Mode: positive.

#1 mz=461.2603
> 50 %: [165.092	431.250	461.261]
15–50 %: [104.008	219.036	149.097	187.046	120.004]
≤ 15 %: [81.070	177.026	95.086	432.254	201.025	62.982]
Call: Precursor loses CH2O to 431.250. By mass alone: 165.092 C10H13O2+, 149.097 C10H13O+, 95.086 C7H11+, 81.070 C6H9+. No confident formula. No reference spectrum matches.

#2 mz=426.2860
> 50 %: [81.034 [C5H5O+]	145.097	107.049 [C7H7O+]]
15–50 %: [125.096 [C8H13O+]	149.096 [C10H13O+]	95.086 [C7H11+]	128.071	71.086 [C5H11+]	93.070 [C7H9+]	175.113 [C12H15O+]	107.086 [C8H11+]	189.128 [C13H17O+]	99.081 [C6H11O+]	121.102 [C9H13+]]
Call: Tentative composition C23H40NO6+.

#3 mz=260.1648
> 50 %: [111.044 [C6H7O2+]]
15–50 %: [94.065 [C6H8N+]	90.977	260.165 [C16H22NO2+ precursor]	204.103 [C12H14NO2+]]
≤ 15 %: [146.061 [C9H8NO+]	186.092 [C12H12NO+]	112.048	244.119	149.024]
Call: C16H22NO2+; most likely C16H21NO2 as [M+H]+. No structure assigned.

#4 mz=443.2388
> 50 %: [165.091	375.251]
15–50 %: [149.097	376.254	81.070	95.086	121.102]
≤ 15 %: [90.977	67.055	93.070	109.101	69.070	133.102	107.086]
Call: By mass alone: 165.091 C10H13O2+, 149.097 C10H13O+, 133.102 C10H13+, 121.102 C9H13+, 109.101 C8H13+, 107.086 C8H11+, 95.086 C7H11+, 93.070 C7H9+, 81.070 C6H9+, 69.070 C5H9+, 67.055 C5H7+. No confident formula. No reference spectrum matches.

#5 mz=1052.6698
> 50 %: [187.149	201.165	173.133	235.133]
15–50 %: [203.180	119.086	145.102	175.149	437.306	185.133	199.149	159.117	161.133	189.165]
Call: By mass alone: 173.133 C13H17+, 161.133 C12H17+, 159.117 C12H15+, 145.102 C11H13+, 119.086 C9H11+. No confident formula. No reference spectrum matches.

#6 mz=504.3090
> 50 %: [504.309 [C30H43NNaO4+ precursor]	81.070 [C6H9+]	107.086 [C8H11+]	109.101 [C8H13+]	124.087	149.133 [C11H17+]	149.096 [C10H13O+]]
Call: C30H43NNaO4+; most likely C30H43NO4 as [M+Na]+. No structure assigned. Another ion of the same compound would help confirm this.

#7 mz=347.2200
> 50 %: [347.220 [C19H32NaO4+ precursor]]
15–50 %: [331.264]
≤ 15 %: [95.086 [C7H11+]	64.978	109.101 [C8H13+]	81.070 [C6H9+]	67.055 [C5H7+]	193.050	303.269	155.107 [C9H15O2+]	173.118 [C9H17O3+]	135.117 [C10H15+]	69.070 [C5H9+]	121.102 [C9H13+]]
Call: Ion formula C19H32NaO4+; adduct and structure open. Another ion of the same compound would help confirm this.

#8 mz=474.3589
> 50 %: [433.233	149.096 [C10H13O+]]
15–50 %: [313.274 [C19H37O3+]	95.086 [C7H11+]	64.978	89.060	165.091 [C10H13O2+]	109.102 [C8H13+]	415.222	411.326 [C28H43O2+]]
≤ 15 %: [133.086	175.149 [C13H19+]	107.086 [C8H11+]	81.070 [C6H9+]]
Call: C29H48NO4+; most likely C29H44O4 as [M+NH4]+. No structure assigned.

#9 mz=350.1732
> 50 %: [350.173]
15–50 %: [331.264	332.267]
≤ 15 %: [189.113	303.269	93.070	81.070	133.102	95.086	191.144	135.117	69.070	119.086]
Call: Ion formula C20H25NNaO3+; adduct and structure open. Another ion of the same compound would help confirm this.

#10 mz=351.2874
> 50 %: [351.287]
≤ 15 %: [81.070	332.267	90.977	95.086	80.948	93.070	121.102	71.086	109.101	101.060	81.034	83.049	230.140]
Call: By mass alone: 121.102 C9H13+, 109.101 C8H13+, 101.060 C5H9O2+, 95.086 C7H11+, 93.070 C7H9+, 83.049 C5H7O+, 81.070 C6H9+, 81.034 C5H5O+, 71.086 C5H11+. No confident formula. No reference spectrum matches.

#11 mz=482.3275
> 50 %: [309.258 [C23H33+]	145.102 [C11H13+]]
15–50 %: [110.060 [C6H8NO+]	355.264 [C24H35O2+]	64.978	310.261	149.133 [C11H17+]	337.253 [C24H33O+]]
≤ 15 %: [95.086 [C7H11+]	81.070 [C6H9+]	373.275 [C24H37O3+]	339.269 [C24H35O+]	201.165 [C15H21+]	482.327 [C30H44NO4+ precursor]]
Call: C30H44NO4+; most likely C30H43NO4 as [M+H]+. No structure assigned.
Possible structures for C30H43NO4 [M+H]+ (probability): CC(CCC(=O)Nc1ccccc1O)C1CCC2C3CCC4CC(O)CCC4(C)C3CC(=O)C12C (in silico), p=0.07; CC(CCC(=O)Nc1ccc(O)cc1)C1CCC2C3CCC4CC(O)CCC4(C)C3CC(=O)C12C (in silico), p=0.06; something else, p=0.87

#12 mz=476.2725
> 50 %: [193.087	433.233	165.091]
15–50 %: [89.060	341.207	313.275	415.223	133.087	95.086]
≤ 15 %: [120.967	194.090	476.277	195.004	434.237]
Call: By mass alone: 133.087 C6H13O3+, 95.086 C7H11+, 89.060 C4H9O2+. No confident formula. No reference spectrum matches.

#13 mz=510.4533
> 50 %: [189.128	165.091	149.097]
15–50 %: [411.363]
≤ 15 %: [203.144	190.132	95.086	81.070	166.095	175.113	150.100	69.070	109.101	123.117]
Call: Candidate ion formulas, none certain: C31H60NO4+ (score 0.83, explains 85%). Assuming C31H60NO4+: main product ions: 411.363 C29H47O+, 203.144 C14H19O+, 189.128 C13H17O+, 175.113 C12H15O+, 165.091 C10H13O2+, 149.097 C10H13O+, 123.117 C9H15+, 109.101 C8H13+, 95.086 C7H11+, 81.070 C6H9+, 69.070 C5H9+. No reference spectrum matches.

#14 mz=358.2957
> 50 %: [317.207	76.040 [C2H6NO2+]]
15–50 %: [318.210	243.211 [C18H27+]]
≤ 15 %: [281.227	340.285 [C20H38NO3+]	95.086 [C7H11+]	81.070 [C6H9+]	121.102 [C9H13+]	135.117 [C10H15+]	106.050 [C3H8NO3+]	67.055 [C5H7+]	83.086 [C6H11+]	159.117 [C12H15+]]
Call: Ion formula C20H40NO4+; adduct and structure open.

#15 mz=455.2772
> 50 %: [155.011 [C3H8O5P+]]
15–50 %: [98.984 [H4O4P+]]
≤ 15 %: [173.021 [C3H10O6P+]	229.047 [C6H14O7P+]	97.101 [C7H13+]	83.086 [C6H11+]	69.070 [C5H9+]	165.091 [C10H13O2+]	95.086 [C7H11+]	109.101 [C8H13+]	57.034 [C3H5O+]	57.070 [C4H9+]	81.070 [C6H9+]	71.086]
Call: Tentatively the lipid LPG O-15:1 (C21H43O8P, [M+H]+).

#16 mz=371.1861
> 50 %: [193.087 [C11H13O3+]]
15–50 %: [235.170 [C15H23O2+]	90.977	133.065 [C9H9O+]]
≤ 15 %: [165.091 [C10H13O2+]	194.090	105.070 [C8H9+]	217.159 [C15H21O+]	353.248	175.112 [C12H15O+]	161.096 [C11H13O+]	135.117 [C10H15+]	178.099	93.070 [C7H9+]]
Call: C22H27O5+; most likely C22H26O5 as [M+H]+. No structure assigned.
Possible structures (probability): C=CCc1cc(OC)c(OC(C)C(O)c2ccc(OC)c(OC)c2)c(OC)c1 as [M+H-H2O]+, p=0.08; C=CCc1cc(OC)c(OC)c(Oc2c(OC)cc(CC=C)cc2OC)c1 as [M+H]+ (in silico), p=0.05; something else, p=0.87

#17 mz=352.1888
> 50 %: [352.189 [C20H27NNaO3+ precursor]]
≤ 15 %: [95.086 [C7H11+]	93.070 [C7H9+]	121.102 [C9H13+]	299.201 [C20H27O2+]	317.212	319.227	126.092 [C7H12NO+]	72.081 [C4H10N+]	81.070 [C6H9+]	107.086 [C8H11+]	133.102 [C10H13+]	119.086 [C9H11+]	193.123 [C12H17O2+]]
Call: [M+Na]+ of C20H27NO3; best candidate, uncertain: Piperamide-C9:1, O=C(CCCCCCC=Cc1ccc2c(c1)OCO2)N1CCCC1. Another ion of the same compound would help confirm this.

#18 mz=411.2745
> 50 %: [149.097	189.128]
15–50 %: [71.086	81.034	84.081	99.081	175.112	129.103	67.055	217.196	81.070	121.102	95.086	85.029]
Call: By mass alone: 149.097 C10H13O+, 129.103 C6H13N2O+, 121.102 C9H13+, 99.081 C6H11O+, 95.086 C7H11+, 85.029 C4H5O2+, 84.081 C5H10N+, 81.070 C6H9+, 81.034 C5H5O+, 71.086 C5H11+, 67.055 C5H7+. No confident formula. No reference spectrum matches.

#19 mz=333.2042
> 50 %: [333.204 [C18H30NaO4+ precursor]]
15–50 %: [81.070 [C6H9+]	95.086 [C7H11+]	71.086 [C5H11+]]
≤ 15 %: [121.102 [C9H13+]	81.034 [C5H5O+]	83.086 [C6H11+]	72.081	109.102 [C8H13+]	136.048	219.139 [C14H19O2+]	279.232	123.117 [C9H15+]	99.081 [C6H11O+]]
Call: Tentative composition C18H30NaO4+. The call may need more than this one scan.

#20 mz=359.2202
> 50 %: [359.220 [C20H32NaO4+ precursor]]
≤ 15 %: [81.070 [C6H9+]	95.086 [C7H11+]	243.211 [C18H27+]	281.227	109.101 [C8H13+]	106.050	67.055 [C5H7+]	76.040]
Call: Tentative composition C20H32NaO4+.

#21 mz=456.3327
> 50 %: [165.091 [C10H13O2+]	155.011]
15–50 %: [98.984	95.086 [C7H11+]	109.102 [C8H13+]	81.070 [C6H9+]	149.097 [C10H13O+]	69.070 [C5H9+]	121.102 [C9H13+]]
≤ 15 %: [107.086 [C8H11+]	123.117 [C9H15+]	147.117 [C11H15+]	205.123 [C13H17O2+]	135.117 [C10H15+]]
Call: Tentative composition C25H46NO6+. The call may need more than this one scan.

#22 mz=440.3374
> 50 %: [85.029 [C4H5O2+]	81.070 [C6H9+]	149.096 [C10H13O+]	95.086 [C7H11+]	109.102 [C8H13+]	121.102 [C9H13+]	217.196 [C16H25+]	165.091 [C10H13O2+]	135.117 [C10H15+]	147.117 [C11H15+]	133.102 [C10H13+]	93.070 [C7H9+]]
15–50 %: [107.086 [C8H11+]	67.055 [C5H7+]]
Call: Tentative composition C25H46NO5+.

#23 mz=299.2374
> 50 %: [81.070 [C6H9+]	95.086 [C7H11+]	282.280	67.055 [C5H7+]	299.237 [C21H31O+ precursor]	81.034 [C5H5O+]]
15–50 %: [109.102 [C8H13+]	93.070 [C7H9+]	95.049 [C6H7O+]	121.102 [C9H13+]	83.086 [C6H11+]	107.086 [C8H11+]	69.070 [C5H9+]	57.070 [C4H9+]]
Call: Tentative composition C21H31O+. May be an in-source fragment.

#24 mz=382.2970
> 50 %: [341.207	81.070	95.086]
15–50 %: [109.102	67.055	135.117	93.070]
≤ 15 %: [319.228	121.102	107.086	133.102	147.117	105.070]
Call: By mass alone: 147.117 C11H15+, 135.117 C10H15+, 133.102 C10H13+, 121.102 C9H13+, 109.102 C8H13+, 107.086 C8H11+, 105.070 C8H9+, 95.086 C7H11+, 93.070 C7H9+, 81.070 C6H9+, 67.055 C5H7+. No confident formula. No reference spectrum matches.

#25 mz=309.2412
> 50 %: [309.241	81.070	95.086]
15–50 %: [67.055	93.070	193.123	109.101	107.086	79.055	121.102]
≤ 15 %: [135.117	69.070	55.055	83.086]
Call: By mass alone: 135.117 C10H15+, 121.102 C9H13+, 109.101 C8H13+, 107.086 C8H11+, 95.086 C7H11+, 93.070 C7H9+, 83.086 C6H11+, 81.070 C6H9+, 79.055 C6H7+, 69.070 C5H9+, 67.055 C5H7+, 55.055 C4H7+. No confident formula. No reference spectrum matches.

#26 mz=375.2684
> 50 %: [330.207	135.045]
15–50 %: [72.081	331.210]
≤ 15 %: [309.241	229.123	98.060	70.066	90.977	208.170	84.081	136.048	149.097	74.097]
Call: By mass alone: 98.060 C5H8NO+, 84.081 C5H10N+, 72.081 C4H10N+, 70.066 C4H8N+. No confident formula. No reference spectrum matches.

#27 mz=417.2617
> 50 %: [417.262 [C23H38NaO5+ precursor]]
15–50 %: [349.236 [C19H34NaO4+]]
≤ 15 %: [357.241 [C21H34NaO3+]	315.230 [C19H32NaO2+]	350.239	358.244	90.977	95.086 [C7H11+]	81.070 [C6H9+]	125.021 [C4H6NaO3+]	165.091 [C10H13O2+]	316.233	145.061	109.101]
Call: C23H38NaO5+; most likely C23H38O5 as [M+Na]+. No structure assigned.

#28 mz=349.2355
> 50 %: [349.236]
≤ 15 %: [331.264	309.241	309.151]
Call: Ion formula C19H34NaO4+; adduct and structure open. Another ion of the same compound would help confirm this.

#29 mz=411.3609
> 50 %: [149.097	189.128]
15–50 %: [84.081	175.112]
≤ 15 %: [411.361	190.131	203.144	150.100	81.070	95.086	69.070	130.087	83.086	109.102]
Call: By mass alone: 149.097 C10H13O+, 130.087 C6H12NO2+, 95.086 C7H11+, 84.081 C5H10N+, 81.070 C6H9+, 69.070 C5H9+. No confident formula. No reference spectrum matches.
